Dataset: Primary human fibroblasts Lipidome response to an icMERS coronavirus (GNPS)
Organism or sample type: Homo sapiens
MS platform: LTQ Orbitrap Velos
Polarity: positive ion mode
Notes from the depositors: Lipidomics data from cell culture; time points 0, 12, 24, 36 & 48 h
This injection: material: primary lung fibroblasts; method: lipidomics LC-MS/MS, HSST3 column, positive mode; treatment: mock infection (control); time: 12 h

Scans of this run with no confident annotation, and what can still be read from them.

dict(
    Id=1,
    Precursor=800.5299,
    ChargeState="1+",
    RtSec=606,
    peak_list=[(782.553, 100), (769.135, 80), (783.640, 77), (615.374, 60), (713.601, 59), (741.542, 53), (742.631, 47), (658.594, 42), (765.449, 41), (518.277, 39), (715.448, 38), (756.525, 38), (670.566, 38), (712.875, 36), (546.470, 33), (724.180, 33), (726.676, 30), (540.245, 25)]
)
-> Tentative composition C42H70N7O8+. This ion alone may not settle the call. Some main peaks are unassigned, so the spectrum may be mixed.

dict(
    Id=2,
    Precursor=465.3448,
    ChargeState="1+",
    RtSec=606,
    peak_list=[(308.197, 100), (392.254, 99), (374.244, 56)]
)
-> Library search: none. Tentative formulas, best first: C25H45N4O4+ (score 0.10, explains 92%).

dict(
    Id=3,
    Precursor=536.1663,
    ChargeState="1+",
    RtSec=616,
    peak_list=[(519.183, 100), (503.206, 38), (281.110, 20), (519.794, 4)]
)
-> Likely siloxane background ion. This scan alone may not settle the call.

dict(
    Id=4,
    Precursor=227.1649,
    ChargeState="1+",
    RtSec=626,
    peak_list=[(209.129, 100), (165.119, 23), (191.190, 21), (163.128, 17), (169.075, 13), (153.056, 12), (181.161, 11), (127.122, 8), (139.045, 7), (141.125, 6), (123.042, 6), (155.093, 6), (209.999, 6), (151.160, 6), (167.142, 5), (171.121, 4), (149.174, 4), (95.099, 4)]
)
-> Tentative composition C13H23O3+. This scan alone may not settle the call. Some main peaks are unassigned, so the spectrum may be mixed.

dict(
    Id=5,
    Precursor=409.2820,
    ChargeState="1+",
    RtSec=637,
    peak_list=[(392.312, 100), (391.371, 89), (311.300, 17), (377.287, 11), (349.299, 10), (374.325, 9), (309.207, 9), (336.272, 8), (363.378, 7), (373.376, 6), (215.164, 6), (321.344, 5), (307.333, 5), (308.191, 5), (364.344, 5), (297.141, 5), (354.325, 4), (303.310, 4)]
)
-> Tentative composition C21H37N4O4+. This ion alone may not settle the call. Some main peaks are unassigned, so the spectrum may be mixed.

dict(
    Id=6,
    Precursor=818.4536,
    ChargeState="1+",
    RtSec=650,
    peak_list=[(201.112, 100, "C10H17O4+"), (111.044, 68, "C6H7O2+"), (129.055, 63, "C6H9O3+"), (183.102, 51, "C10H15O3+"), (255.159, 20, "C14H23O4+"), (101.060, 20, "C5H9O2+"), (147.065, 10, "C6H11O4+"), (401.218, 6, "C20H33O8+"), (221.081, 5, "C12H13O4+"), (329.160, 4, "C16H25O7+"), (311.149, 4)]
)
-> Tentatively O=C1CCCCC(=O)OCCCCOC(=O)CCCCC(=O)OCCCCOC(=O)CCCCC(=O)OCCCCOC(=O)CCCCC(=O)OCCCCO1 (C40H64O16, [M+NH4]+).
Ranked candidates for C40H64O16 [M+NH4]+: O=C1CCCCC(=O)OCCCCOC(=O)CCCCC(=O)OCCCCOC(=O)CCCCC(=O)OCCCCOC(=O)CCCCC(=O)OCCCCO1 61% | none of these 39%

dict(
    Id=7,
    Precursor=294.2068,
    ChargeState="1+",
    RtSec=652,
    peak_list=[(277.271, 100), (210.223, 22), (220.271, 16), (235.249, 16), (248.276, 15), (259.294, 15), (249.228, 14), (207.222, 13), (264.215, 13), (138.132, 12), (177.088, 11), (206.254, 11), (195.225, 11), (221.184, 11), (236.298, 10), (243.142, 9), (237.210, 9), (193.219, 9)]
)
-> Tentative composition C17H28NO3+. Some main peaks are unassigned, so the spectrum may be mixed.

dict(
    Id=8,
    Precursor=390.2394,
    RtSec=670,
    peak_list=[(306.192, 100, "C17H26N2O3+•"), (307.162, 19), (372.243, 11), (362.281, 5), (223.095, 3)]
)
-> Tentative composition C21H32N3O4+. This scan alone may not settle the call.

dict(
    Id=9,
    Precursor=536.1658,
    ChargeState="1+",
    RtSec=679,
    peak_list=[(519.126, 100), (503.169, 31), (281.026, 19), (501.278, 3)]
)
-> Likely siloxane background ion. This scan alone may not settle the call.

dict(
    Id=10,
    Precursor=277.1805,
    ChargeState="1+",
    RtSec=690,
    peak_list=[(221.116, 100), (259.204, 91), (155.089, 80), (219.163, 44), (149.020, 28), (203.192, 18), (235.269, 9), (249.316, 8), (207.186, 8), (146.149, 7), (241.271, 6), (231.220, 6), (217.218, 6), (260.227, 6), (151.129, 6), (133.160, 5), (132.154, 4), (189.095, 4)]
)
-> Tentative composition C17H25O3+. Some main peaks are unassigned, so the spectrum may be mixed.

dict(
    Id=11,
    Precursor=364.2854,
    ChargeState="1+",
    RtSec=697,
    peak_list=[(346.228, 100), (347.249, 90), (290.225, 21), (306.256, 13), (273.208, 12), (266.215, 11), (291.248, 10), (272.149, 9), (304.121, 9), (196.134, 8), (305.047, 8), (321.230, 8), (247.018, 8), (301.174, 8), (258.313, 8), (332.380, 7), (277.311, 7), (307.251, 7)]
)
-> Ion formula C22H38NO3+; adduct and structure open. This scan alone may not settle the call.

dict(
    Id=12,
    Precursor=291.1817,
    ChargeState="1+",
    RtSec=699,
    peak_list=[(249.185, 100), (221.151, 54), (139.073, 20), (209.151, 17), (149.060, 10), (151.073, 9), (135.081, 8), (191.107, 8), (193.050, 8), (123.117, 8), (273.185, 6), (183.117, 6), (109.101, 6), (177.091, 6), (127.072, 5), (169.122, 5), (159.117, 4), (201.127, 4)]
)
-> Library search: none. Tentative formulas, best first: C15H23N4O2+ (score 0.13, explains 71%). Low-mass fragments fit 123.117 C9H15+, 109.101 C8H13+.

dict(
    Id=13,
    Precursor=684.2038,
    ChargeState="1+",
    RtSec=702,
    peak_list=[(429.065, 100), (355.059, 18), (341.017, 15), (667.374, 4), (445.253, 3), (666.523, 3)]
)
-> Likely siloxane background ion. This scan alone may not settle the call.

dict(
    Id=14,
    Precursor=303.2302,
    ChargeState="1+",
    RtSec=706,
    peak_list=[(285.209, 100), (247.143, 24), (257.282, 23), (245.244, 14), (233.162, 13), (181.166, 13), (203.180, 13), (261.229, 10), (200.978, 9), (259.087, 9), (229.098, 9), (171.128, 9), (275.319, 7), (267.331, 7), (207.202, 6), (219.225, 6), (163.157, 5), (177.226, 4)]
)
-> Tentative composition C18H32NaO2+. This ion alone may not settle the call. Some main peaks are unassigned, so the spectrum may be mixed.

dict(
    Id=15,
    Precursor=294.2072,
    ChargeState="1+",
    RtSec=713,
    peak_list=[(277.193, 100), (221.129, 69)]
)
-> Tentative composition C17H28NO3+. Some main peaks are unassigned, so the spectrum may be mixed.

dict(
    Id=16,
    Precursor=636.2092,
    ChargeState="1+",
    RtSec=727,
    peak_list=[(619.181, 100, "C33H31O12+"), (149.023, 89, "C8H5O3+"), (193.049, 78, "C10H9O4+"), (533.108, 18, "C28H21O11+"), (385.092, 18, "C20H17O8+"), (341.066, 14, "C18H13O7+"), (359.076, 14, "C18H15O8+"), (217.085, 12, "C13H13O3+"), (199.076, 11, "C13H11O2+"), (261.112, 9, "C15H17O4+"), (235.096, 8, "C13H15O4+")]
)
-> Ion C33H34NO12+, likely [M+NH4]+ of C33H30O12; structure open.

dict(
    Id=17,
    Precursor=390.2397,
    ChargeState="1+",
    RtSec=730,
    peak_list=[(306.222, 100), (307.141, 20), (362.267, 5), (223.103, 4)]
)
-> Tentative composition C21H32N3O4+. This scan alone may not settle the call.

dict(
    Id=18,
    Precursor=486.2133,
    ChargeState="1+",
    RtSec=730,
    peak_list=[(383.113, 100, "C21H19O7+"), (469.186, 99, "C26H29O8+"), (149.023, 45, "C8H5O3+"), (235.096, 33, "C13H15O4+"), (217.085, 22, "C13H13O3+"), (303.161, 6, "C18H23O4+"), (199.076, 5, "C13H11O2+"), (102.091, 5), (123.081, 4)]
)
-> Ion C26H32NO8+, likely [M+NH4]+ of C26H28O8; structure open.
Ranked candidates for C26H28O8 [M+NH4]+: CC1(C)COC(=O)c2ccc(cc2)C(=O)OCC(C)(C)COC(=O)c2ccc(cc2)C(=O)OC1 18% | CC1(C)COC(=O)c2cccc(c2)C(=O)OCC(C)(C)COC(=O)c2cccc(c2)C(=O)OC1 18% | CC1(C)COC(=O)c2ccccc2C(=O)OCC(C)(C)COC(=O)c2ccccc2C(=O)OC1 17% | O=C1OCCCCCOC(=O)c2ccc(cc2)C(=O)OCCCCCOC(=O)c2ccc1cc2 4% | none of these 43%

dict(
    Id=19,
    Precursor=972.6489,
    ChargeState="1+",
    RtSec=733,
    peak_list=[(133.086, 100, "C6H13O3+"), (277.216, 73, "C18H29O2+"), (233.190, 70, "C16H25O+"), (121.065, 23, "C8H9O+"), (147.080, 23, "C10H11O+"), (177.112, 19, "C8H17O4+"), (165.091, 17, "C10H13O2+"), (131.070, 13, "C6H11O3+"), (149.096, 8, "C10H13O+"), (259.206, 7, "C18H27O+"), (117.091, 7, "C6H13O2+"), (209.117, 6, "C12H17O3+"), (175.097, 6, "C8H15O4+"), (191.107, 6, "C12H15O2+"), (275.238, 5, "C19H31O+"), (163.111, 4), (247.205, 4), (193.123, 4)]
)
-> Ion C48H94NO18+, likely [M+NH4]+ of C48H90O18; structure open.
Ranked candidates for C48H90O18 [M+NH4]+: CC(C)(C)CC(C)(C)c1ccc(OCCOCCOCCOCCOCCOCCOCCOCCOCCOCCOCCOCCOCCOCCOCCOCCOCCO)cc1 20% | CCCCCCCCc1ccc(OCCOCCOCCOCCOCCOCCOCCOCCOCCOCCOCCOCCOCCOCCOCCOCCOCCO)cc1 18% | none of these 62%

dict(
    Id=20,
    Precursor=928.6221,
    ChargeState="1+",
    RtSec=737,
    peak_list=[(133.086, 100, "C6H13O3+"), (277.216, 72, "C18H29O2+"), (233.190, 60, "C16H25O+"), (147.081, 21, "C10H11O+"), (121.065, 20, "C8H9O+"), (177.112, 20, "C8H17O4+"), (165.091, 17, "C10H13O2+"), (131.070, 13, "C6H11O3+"), (149.096, 8, "C10H13O+"), (191.107, 8, "C12H15O2+"), (259.206, 7, "C18H27O+"), (175.097, 6, "C8H15O4+"), (117.091, 6, "C6H13O2+"), (193.122, 4, "C12H17O2+"), (209.117, 4, "C12H17O3+"), (163.112, 4), (275.238, 4), (321.242, 4)]
)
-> [M+NH4]+ of C46H86O17; a weak lead is CCCCCCCCc1ccc(OCCOCCOCCOCCOCCOCCOCCOCCOCCOCCOCCOCCOCCOCCOCCOCCO)cc1 or something close to it.
Ranked candidates for C46H86O17 [M+NH4]+: CC(C)(C)CC(C)(C)c1ccc(OCCOCCOCCOCCOCCOCCOCCOCCOCCOCCOCCOCCOCCOCCOCCOCCO)cc1 27% | CCCCCCCCc1ccc(OCCOCCOCCOCCOCCOCCOCCOCCOCCOCCOCCOCCOCCOCCOCCOCCO)cc1 13% | none of these 60%

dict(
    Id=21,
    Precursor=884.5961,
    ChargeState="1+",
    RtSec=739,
    peak_list=[(133.086, 100, "C6H13O3+"), (277.216, 74, "C18H29O2+"), (233.190, 59, "C16H25O+"), (177.112, 21, "C8H17O4+"), (147.080, 20, "C10H11O+"), (121.065, 20, "C8H9O+"), (165.091, 18, "C10H13O2+"), (131.070, 13, "C6H11O3+"), (259.206, 8, "C18H27O+"), (149.096, 7, "C10H13O+"), (175.096, 7, "C8H15O4+"), (191.107, 6, "C12H15O2+"), (117.091, 6, "C6H13O2+"), (209.117, 5, "C12H17O3+"), (275.237, 4, "C19H31O+"), (163.111, 4, "C11H15O+"), (321.242, 4), (167.107, 4)]
)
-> Ion C44H86NO16+, likely [M+NH4]+ of C44H82O16; structure open.
Ranked candidates for C44H82O16 [M+NH4]+: CC(C)(C)CC(C)(C)c1ccc(OCCOCCOCCOCCOCCOCCOCCOCCOCCOCCOCCOCCOCCOCCOCCO)cc1 31% | CCCCCCCCc1ccc(OCCOCCOCCOCCOCCOCCOCCOCCOCCOCCOCCOCCOCCOCCOCCO)cc1 12% | none of these 57%

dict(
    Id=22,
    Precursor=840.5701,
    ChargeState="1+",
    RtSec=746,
    peak_list=[(133.086, 100, "C6H13O3+"), (277.216, 79, "C18H29O2+"), (233.190, 59, "C16H25O+"), (121.065, 21, "C8H9O+"), (177.112, 20, "C8H17O4+"), (165.091, 19, "C10H13O2+"), (147.080, 17, "C10H11O+"), (131.070, 11, "C6H11O3+"), (259.206, 9, "C18H27O+"), (149.096, 7, "C10H13O+"), (191.106, 7, "C12H15O2+"), (175.096, 7, "C8H15O4+"), (209.117, 5, "C12H17O3+"), (321.242, 5, "C20H33O3+"), (117.091, 4, "C6H13O2+"), (163.112, 4, "C11H15O+"), (275.237, 4), (167.106, 3)]
)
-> [M+NH4]+ of C42H78O15; a weak lead is Triton X-100.14, CC(C)(C)CC(C)(C)c1ccc(OCCOCCOCCOCCOCCOCCOCCOCCOCCOCCOCCOCCOCCOCCO)cc1 or something close to it.
Ranked candidates for C42H78O15 [M+NH4]+: Triton X-100.14, CC(C)(C)CC(C)(C)c1ccc(OCCOCCOCCOCCOCCOCCOCCOCCOCCOCCOCCOCCOCCOCCO)cc1 35% | CCCCCCCCc1ccc(OCCOCCOCCOCCOCCOCCOCCOCCOCCOCCOCCOCCOCCOCCO)cc1 15% | none of these 50%

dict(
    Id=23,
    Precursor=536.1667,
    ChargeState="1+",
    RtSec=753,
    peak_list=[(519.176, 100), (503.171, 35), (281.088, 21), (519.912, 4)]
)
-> Likely siloxane background ion. This scan alone may not settle the call.

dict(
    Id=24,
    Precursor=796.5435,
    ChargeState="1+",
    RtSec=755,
    peak_list=[(133.086, 100, "C6H13O3+"), (277.217, 74, "C18H29O2+"), (233.190, 52, "C16H25O+"), (177.112, 22, "C8H17O4+"), (121.065, 18, "C8H9O+"), (165.091, 17, "C10H13O2+"), (147.081, 16, "C10H11O+"), (131.070, 11, "C6H11O3+"), (259.206, 8, "C18H27O+"), (149.096, 7, "C10H13O+"), (209.117, 7, "C12H17O3+"), (175.097, 6, "C8H15O4+"), (191.107, 6, "C12H15O2+"), (321.242, 5, "C20H33O3+"), (117.091, 4), (211.133, 4), (275.237, 3), (167.107, 3)]
)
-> [M+NH4]+ of C40H74O14; a weak lead is Triton X-100.13, CC(C)(C)CC(C)(C)c1ccc(OCCOCCOCCOCCOCCOCCOCCOCCOCCOCCOCCOCCOCCO)cc1 or something close to it.
Ranked candidates for C40H74O14 [M+NH4]+: Triton X-100.13, CC(C)(C)CC(C)(C)c1ccc(OCCOCCOCCOCCOCCOCCOCCOCCOCCOCCOCCOCCOCCO)cc1 36% | CCCCCCCCc1ccc(OCCOCCOCCOCCOCCOCCOCCOCCOCCOCCOCCOCCOCCO)cc1 13% | none of these 51%

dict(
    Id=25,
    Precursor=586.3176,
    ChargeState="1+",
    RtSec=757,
    peak_list=[(135.081, 100, "C9H11O+"), (325.180, 46, "C21H25O3+"), (285.149, 44, "C18H21O3+"), (569.290, 41, "C36H41O6+"), (133.065, 13, "C9H9O+"), (173.096, 12, "C12H13O+"), (419.222, 7, "C27H31O4+"), (191.107, 6, "C12H15O2+"), (107.049, 5, "C7H7O+")]
)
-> [M+NH4]+ of C36H40O6; a weak lead is CC(C)(c1ccc(O)cc1)c1ccc(OCC(O)COc2ccc(C(C)(C)c3ccc(OCC4CO4)cc3)cc2)cc1 or something close to it. Class: Benzene and substituted derivatives.
Ranked candidates for C36H40O6 [M+NH4]+: CC(C)(c1ccc(O)cc1)c1ccc(OCC(O)COc2ccc(C(C)(C)c3ccc(OCC4CO4)cc3)cc2)cc1 22% | CC1(C)c2ccc(cc2)OCC(O)COc2ccc(cc2)C(C)(C)c2ccc(cc2)OCC(O)COc2ccc1cc2 22% | none of these 56%
